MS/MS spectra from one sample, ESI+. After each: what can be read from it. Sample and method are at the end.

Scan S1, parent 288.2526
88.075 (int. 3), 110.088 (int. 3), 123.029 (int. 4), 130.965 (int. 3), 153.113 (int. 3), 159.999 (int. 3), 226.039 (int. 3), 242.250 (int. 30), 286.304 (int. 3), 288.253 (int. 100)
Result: Ion formula probably C16H34NO3+. RT = 283 s

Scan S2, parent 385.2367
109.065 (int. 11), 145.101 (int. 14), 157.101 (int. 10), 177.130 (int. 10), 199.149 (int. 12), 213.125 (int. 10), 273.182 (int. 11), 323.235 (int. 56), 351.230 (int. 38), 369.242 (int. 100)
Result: Ion formula probably C24H33O4+. RT = 283 s

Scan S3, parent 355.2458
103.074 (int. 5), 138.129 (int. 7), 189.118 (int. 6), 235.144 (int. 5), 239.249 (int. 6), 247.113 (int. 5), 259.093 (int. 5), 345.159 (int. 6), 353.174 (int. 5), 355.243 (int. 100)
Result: Ion formula probably C18H36NaO5+. Another ion of the same compound would help confirm this. RT = 284 s

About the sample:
Organism: Homo sapiens
MS platform: maXis
Study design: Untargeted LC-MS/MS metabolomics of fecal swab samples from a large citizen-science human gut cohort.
Material: feces
Extract: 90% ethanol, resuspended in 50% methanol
Clinical group: healthy
Project: AmericanGut3K dataset
